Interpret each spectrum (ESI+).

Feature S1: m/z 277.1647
81.070 ... 1121 = C6H9+ | 109.065 ... 1400 = C7H9O+ | 111.044 ... 1230 = C6H7O2+ | 127.076 ... 1605 = C7H11O2+ |
137.060 ... 10000 = C8H9O2+ | 155.070 ... 4861 | 173.081 ... 9844 = C8H13O4+ | 183.912 ... 872 |
204.044 ... 1379 | 213.923 ... 4307 | 241.143 ... 981 = C13H21O4+ (loss of 2 H2O) | 253.881 ... 1094 |
255.881 ... 4109 | 261.074 ... 1119
What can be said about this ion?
Ion formula probably C13H25O6+. Estimated probability 0.82. RT = 170 s

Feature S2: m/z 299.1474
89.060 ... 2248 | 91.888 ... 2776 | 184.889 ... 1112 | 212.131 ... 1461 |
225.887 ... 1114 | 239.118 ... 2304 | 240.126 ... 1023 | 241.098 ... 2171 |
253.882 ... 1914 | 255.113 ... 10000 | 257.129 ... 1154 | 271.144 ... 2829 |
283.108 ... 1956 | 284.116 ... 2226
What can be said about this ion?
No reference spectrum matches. No formula scored well. Fragments with one fitting formula: 89.060 C4H9O2+. Often a marker: 89.060 (polyethylene glycol unit); isomers are possible. RT = 170 s

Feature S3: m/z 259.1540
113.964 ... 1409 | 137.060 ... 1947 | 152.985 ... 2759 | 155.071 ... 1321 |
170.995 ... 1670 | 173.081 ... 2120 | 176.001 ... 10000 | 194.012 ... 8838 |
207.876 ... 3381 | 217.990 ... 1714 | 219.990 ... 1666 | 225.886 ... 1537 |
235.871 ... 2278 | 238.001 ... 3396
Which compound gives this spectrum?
The ion is C13H23O5+. This scan alone may not settle the call. Some main peaks are unassigned, so the spectrum may be mixed. RT = 171 s

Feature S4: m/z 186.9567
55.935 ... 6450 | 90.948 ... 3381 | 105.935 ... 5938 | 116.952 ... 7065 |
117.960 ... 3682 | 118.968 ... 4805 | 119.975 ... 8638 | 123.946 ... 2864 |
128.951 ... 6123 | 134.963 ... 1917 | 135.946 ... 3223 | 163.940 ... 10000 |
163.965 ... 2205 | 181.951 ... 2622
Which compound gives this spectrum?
Reads as inorganic or metal-containing ion. Estimated probability 0.80. RT = 171 s

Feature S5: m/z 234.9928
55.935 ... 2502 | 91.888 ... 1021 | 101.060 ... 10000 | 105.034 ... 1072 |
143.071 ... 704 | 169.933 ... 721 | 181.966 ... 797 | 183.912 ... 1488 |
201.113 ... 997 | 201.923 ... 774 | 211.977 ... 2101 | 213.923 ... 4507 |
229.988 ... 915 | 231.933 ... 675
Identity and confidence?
Likely iron adduct ion: FeC6H12N2O2Cl+. Estimated probability 0.73. RT = 173 s

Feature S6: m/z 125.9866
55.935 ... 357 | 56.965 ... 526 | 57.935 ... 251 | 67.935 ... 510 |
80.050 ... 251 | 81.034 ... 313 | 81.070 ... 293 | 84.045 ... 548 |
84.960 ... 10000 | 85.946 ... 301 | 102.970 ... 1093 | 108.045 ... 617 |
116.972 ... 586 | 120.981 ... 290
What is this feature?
Likely calcium adduct ion: CaC3H4NO2+. Estimated probability 0.65. RT = 175 s

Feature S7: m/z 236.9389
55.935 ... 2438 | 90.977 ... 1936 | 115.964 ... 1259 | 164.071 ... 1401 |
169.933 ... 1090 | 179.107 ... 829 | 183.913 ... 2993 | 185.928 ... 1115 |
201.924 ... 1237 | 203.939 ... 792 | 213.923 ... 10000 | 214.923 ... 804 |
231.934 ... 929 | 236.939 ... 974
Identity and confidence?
Reads as inorganic or metal-containing ion. Estimated probability 0.80. RT = 176 s

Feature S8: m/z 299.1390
74.097 ... 689 = C4H12N+ | 89.060 ... 490 | 207.876 ... 677 | 212.131 ... 544 = C14H16N2+• |
219.138 ... 632 | 227.117 ... 529 | 235.869 ... 847 | 241.097 ... 596 = C14H13N2O2+ (loss of C3H6O) |
253.880 ... 908 | 255.113 ... 4463 = C15H15N2O2+ (loss of C2H4O) | 255.148 ... 477 | 271.143 ... 623 |
283.107 ... 915 = C16H15N2O3+ (loss of CH4) | 299.138 ... 10000 = C17H19N2O3+ precursor
Identity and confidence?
C17H19N2O3+; most likely C17H18N2O3 as [M+H]+. No structure assigned. Estimated probability 0.75. RT = 177 s

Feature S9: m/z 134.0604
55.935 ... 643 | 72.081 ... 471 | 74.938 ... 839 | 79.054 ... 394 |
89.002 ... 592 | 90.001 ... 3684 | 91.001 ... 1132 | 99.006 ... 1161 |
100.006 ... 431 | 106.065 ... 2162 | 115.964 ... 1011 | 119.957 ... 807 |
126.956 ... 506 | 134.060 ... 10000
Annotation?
C8H8NO+; most likely C8H7NO as [M+H]+. No structure assigned. RT = 178 s

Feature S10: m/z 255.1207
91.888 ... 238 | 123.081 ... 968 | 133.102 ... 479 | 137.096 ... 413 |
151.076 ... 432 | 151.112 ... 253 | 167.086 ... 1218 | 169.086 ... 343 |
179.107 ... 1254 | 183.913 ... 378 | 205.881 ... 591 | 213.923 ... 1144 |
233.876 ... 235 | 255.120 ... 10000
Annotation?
The ion is C11H20NaO5+. This ion alone may not settle the call. RT = 179 s

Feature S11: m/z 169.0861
81.070 ... 2803 = C6H9+ (loss of C3H4O3) | 87.945 ... 1411 | 95.086 ... 4924 = C7H11+ (loss of C2H2O3) | 105.070 ... 1555 = C8H9+ (loss of CH2O2 + H2O) |
109.065 ... 3706 = C7H9O+ (loss of C2H4O2) | 123.081 ... 10000 = C8H11O+ (loss of CH2O2) | 124.112 ... 2800 | 125.060 ... 1639 = C7H9O2+ (loss of C2H4O) |
125.108 ... 3794 | 128.971 ... 4453 | 140.131 ... 1525 | 146.982 ... 3921 |
151.076 ... 1693 = C9H11O2+ (loss of H2O) | 169.086 ... 2646 = C9H13O3+ precursor
Best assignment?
C9H13O3+; most likely C9H12O3 as [M+H]+. No structure assigned. Estimated probability 0.88. RT = 180 s

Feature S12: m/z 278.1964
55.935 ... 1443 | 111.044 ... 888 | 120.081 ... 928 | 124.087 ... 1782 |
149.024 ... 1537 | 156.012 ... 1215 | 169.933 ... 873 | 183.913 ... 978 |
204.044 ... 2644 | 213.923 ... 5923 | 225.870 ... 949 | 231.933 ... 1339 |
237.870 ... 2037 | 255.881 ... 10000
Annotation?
The ion is C13H28NO5+. This scan alone may not settle the call. Some main peaks are unassigned, so the spectrum may be mixed. RT = 181 s

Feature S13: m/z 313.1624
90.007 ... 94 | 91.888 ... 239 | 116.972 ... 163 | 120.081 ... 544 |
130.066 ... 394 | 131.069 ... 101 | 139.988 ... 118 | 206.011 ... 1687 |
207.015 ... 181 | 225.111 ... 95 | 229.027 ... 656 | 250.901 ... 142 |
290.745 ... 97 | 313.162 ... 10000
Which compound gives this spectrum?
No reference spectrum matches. No formula scored well. Fragments with one fitting formula: 130.066 C9H8N+, 120.081 C8H10N+. Often a marker: 130.066 (indole methylene), 120.081 (phenylalanine immonium); isomers are possible. RT = 181 s

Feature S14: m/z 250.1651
55.055 ... 811 = C4H7+ | 69.070 ... 943 = C5H9+ | 83.086 ... 2277 = C6H11+ | 101.060 ... 3003 = C5H9O2+ |
111.044 ... 3948 = C6H7O2+ | 111.081 ... 1354 = C7H11O+ | 129.055 ... 3618 = C6H9O3+ | 147.065 ... 1736 = C6H11O4+ |
157.086 ... 1644 = C8H13O3+ (loss of C3H11NO2) | 175.097 ... 2720 = C8H15O4+ (loss of C3H9NO) | 208.944 ... 1456 | 215.128 ... 10000 = C11H19O4+ (loss of H2O + NH3) |
216.131 ... 1184 | 226.954 ... 1053
Best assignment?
[M+NH4]+ of C11H20O5; best candidate, uncertain: neopentyl glycol adipate, CC(C)(CO)COC(=O)CCCCC(=O)O. Estimated probability 0.62. RT = 182 s.
Ranked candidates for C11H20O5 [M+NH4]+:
- 0.62 neopentyl glycol adipate, CC(C)(CO)COC(=O)CCCCC(=O)O
- 0.04 6-(2-hydroxypentoxy)-6-oxohexanoic acid, CCCC(O)COC(=O)CCCCC(=O)O
- 0.04 6-(3-hydroxypentoxy)-6-oxohexanoic acid, CCC(O)CCOC(=O)CCCCC(=O)O
- 0.03 6-(5-hydroxypentoxy)-6-oxohexanoic acid, O=C(O)CCCCC(=O)OCCCCCO
- 0.27 not listed

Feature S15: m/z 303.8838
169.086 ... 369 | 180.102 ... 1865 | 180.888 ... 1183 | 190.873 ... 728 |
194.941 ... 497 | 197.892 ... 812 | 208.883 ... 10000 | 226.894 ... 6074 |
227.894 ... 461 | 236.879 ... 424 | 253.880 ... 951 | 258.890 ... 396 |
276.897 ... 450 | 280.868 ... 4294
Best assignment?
Reads as inorganic or metal-containing ion. Estimated probability 0.80. RT = 182 s

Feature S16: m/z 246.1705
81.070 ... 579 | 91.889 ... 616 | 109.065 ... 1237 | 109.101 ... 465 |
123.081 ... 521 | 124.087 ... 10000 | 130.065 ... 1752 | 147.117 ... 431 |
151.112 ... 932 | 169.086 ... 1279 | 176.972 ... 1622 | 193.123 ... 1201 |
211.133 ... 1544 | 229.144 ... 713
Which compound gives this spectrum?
Ion formula probably C12H24NO4+. RT = 183 s

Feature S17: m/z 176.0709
55.935 ... 789 | 59.050 ... 1044 | 88.968 ... 687 | 90.948 ... 391 |
107.951 ... 505 | 125.961 ... 324 | 128.951 ... 3516 | 130.065 ... 10000 = C9H8N+ indolylmethyl (quinolinium) |
131.069 ... 1078 | 135.946 ... 1484 | 146.962 ... 1174 | 153.956 ... 456 |
158.961 ... 326 | 176.071 ... 892 = C10H10NO2+ precursor
What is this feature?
Likely Indole-3-acetic acid, O=C(O)Cc1c[nH]c2ccccc12 (C10H9NO2, [M+H]+). Estimated probability 0.90. RT = 184 s.
Ranked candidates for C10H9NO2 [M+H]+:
- 0.90 Indole-3-acetic acid, O=C(O)Cc1c[nH]c2ccccc12
- 0.10 not listed

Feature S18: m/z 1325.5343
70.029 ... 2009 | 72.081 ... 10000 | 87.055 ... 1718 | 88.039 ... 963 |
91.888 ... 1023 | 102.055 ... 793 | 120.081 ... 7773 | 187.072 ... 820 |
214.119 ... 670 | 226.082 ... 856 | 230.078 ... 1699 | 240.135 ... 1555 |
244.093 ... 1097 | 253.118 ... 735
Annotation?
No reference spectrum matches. No formula scored well. Fragments with one fitting formula: 120.081 C8H10N+, 102.055 C4H8NO2+, 88.039 C3H6NO2+, 87.055 C3H7N2O+, 72.081 C4H10N+, 70.029 C3H4NO+. Often a marker: 120.081 (phenylalanine immonium); isomers are possible. RT = 184 s

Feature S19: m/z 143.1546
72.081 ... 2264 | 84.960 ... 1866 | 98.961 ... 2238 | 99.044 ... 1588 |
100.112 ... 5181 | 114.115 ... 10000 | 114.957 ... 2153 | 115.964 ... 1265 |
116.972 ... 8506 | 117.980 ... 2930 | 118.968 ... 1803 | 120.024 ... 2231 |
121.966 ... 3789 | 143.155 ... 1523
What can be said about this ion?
C8H19N2+; most likely C8H18N2 as [M+H]+. No structure assigned. Some main peaks are unassigned, so the spectrum may be mixed. RT = 185 s

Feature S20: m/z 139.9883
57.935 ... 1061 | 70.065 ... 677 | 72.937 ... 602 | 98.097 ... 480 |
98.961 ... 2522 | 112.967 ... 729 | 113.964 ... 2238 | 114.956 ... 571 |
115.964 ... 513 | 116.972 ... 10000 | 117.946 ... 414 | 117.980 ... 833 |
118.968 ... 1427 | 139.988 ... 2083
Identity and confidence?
Reads as inorganic or metal-containing ion. Estimated probability 0.80. RT = 186 s

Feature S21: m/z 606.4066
52.997 ... 503 | 59.050 ... 660 = C3H7O+ | 81.058 ... 551 | 86.939 ... 500 |
87.044 ... 1147 = C4H7O2+ | 89.060 ... 10000 = C4H9O2+ | 91.888 ... 1492 | 101.060 ... 582 = C5H9O2+ |
133.082 ... 698 | 133.086 ... 4475 = C6H13O3+ | 147.102 ... 635 = C7H15O3+ | 177.112 ... 1448 = C8H17O4+ |
207.144 ... 569 | 332.320 ... 616
What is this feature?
C27H60NO13+; most likely C27H56O13 as [M+NH4]+. No structure assigned. This scan alone may not settle the call. Estimated probability 0.92. RT = 187 s

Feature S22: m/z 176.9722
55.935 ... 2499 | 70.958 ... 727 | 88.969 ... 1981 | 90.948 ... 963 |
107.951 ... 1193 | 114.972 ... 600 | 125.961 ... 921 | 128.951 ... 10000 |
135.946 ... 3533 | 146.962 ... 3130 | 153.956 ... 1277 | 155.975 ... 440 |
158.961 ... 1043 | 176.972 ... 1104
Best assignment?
Reads as inorganic or metal-containing ion. Estimated probability 0.80. RT = 188 s

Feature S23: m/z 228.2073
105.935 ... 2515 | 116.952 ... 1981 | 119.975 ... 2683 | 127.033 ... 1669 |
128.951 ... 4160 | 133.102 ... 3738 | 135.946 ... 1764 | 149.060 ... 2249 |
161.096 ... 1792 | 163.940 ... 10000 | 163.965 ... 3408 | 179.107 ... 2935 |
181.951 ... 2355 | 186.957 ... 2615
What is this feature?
Reads as inorganic or metal-containing ion. This scan alone may not settle the call. Estimated probability 0.78. RT = 189 s

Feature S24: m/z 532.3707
59.050 ... 3398 = C3H7O+ | 87.044 ... 1077 = C4H7O2+ | 89.060 ... 10000 = C4H9O2+ | 90.063 ... 462 |
101.060 ... 1016 = C5H9O2+ | 103.075 ... 1943 = C5H11O2+ | 117.055 ... 227 | 131.071 ... 323 |
133.086 ... 4797 = C6H13O3+ | 147.102 ... 1804 = C7H15O3+ | 177.112 ... 677 = C8H17O4+ | 191.128 ... 942 = C9H19O4+ |
205.144 ... 261 | 235.155 ... 295
Annotation?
C24H54NO11+; most likely C24H50O11 as [M+NH4]+. No structure assigned. Class: Organooxygen compounds. Estimated probability 0.89. RT = 189 s.
Ranked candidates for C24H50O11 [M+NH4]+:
- 0.17 COCCOCCOCCOCCOCCOCCOCCOCCOCCOCCOC(C)C
- 0.83 not listed

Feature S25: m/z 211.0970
81.070 ... 484 = C6H9+ | 95.049 ... 1636 = C6H7O+ | 105.034 ... 5952 = C7H5O+ | 105.070 ... 469 = C8H9+ |
106.037 ... 572 | 107.086 ... 630 = C8H11+ | 119.086 ... 470 = C9H11+ (loss of C2H4O4) | 133.102 ... 958 = C10H13+ (loss of CH2O4) |
135.081 ... 476 = C9H11O+ (loss of C2H4O3) | 141.139 ... 472 | 149.060 ... 10000 = C9H9O2+ (loss of C2H6O2) | 150.063 ... 1069 |
151.112 ... 643 | 179.107 ... 839
What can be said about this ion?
Tentatively 2-(2-Hydroxyethoxy)ethyl benzoate, O=C(OCCOCCO)c1ccccc1 or a related isomer (C11H14O4, [M+H]+). Estimated probability 0.51. RT = 190 s.
Ranked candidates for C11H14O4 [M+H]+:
- 0.44 2-(2-Hydroxyethoxy)ethyl benzoate, O=C(OCCOCCO)c1ccccc1
- 0.56 not listed

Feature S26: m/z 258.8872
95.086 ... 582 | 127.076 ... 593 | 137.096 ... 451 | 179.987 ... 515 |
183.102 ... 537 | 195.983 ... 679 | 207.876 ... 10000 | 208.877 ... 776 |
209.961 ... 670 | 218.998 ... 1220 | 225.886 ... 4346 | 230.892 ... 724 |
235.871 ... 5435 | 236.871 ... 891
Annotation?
Likely iron adduct ion: Fe2C5H4N2O2Na+. Estimated probability 0.61. RT = 191 s

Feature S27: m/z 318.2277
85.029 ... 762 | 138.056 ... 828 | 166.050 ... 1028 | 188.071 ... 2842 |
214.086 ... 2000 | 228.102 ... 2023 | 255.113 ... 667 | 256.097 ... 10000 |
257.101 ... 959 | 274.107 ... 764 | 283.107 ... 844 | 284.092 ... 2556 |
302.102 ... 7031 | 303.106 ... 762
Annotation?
The ion is C16H32NO5+. This scan alone may not settle the call. Some main peaks are unassigned, so the spectrum may be mixed. RT = 191 s

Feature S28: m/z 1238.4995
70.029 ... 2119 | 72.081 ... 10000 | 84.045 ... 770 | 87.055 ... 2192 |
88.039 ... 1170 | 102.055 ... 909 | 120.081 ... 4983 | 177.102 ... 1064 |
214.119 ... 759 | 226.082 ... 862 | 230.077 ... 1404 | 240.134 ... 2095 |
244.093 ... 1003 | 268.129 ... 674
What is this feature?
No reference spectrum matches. No formula scored well. Fragments with one fitting formula: 120.081 C8H10N+, 102.055 C4H8NO2+, 88.039 C3H6NO2+, 87.055 C3H7N2O+, 84.045 C4H6NO+, 72.081 C4H10N+, 70.029 C3H4NO+. Often a marker: 120.081 (phenylalanine immonium); isomers are possible. RT = 191 s

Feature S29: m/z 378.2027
59.050 ... 873 = C3H7O+ | 73.029 ... 475 = C3H5O2+ | 87.044 ... 353 | 89.060 ... 3887 |
133.086 ... 2457 | 215.128 ... 335 | 241.097 ... 3123 | 255.113 ... 5566 |
256.116 ... 458 | 283.108 ... 4302 = C16H15N2O3+ (loss of C3H13NO2) | 284.112 ... 433 | 301.118 ... 10000 = C16H17N2O4+ (loss of C3H11NO) |
302.122 ... 2014 | 315.123 ... 674
Which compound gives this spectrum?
Ion formula probably C19H28N3O5+. Estimated probability 0.51. RT = 192 s

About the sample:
Species: Homo sapiens
Acquired on: Q Exactive
Study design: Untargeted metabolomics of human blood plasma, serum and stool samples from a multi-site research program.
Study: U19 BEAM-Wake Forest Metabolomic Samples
Keywords: Serum, Plasma, Fecal
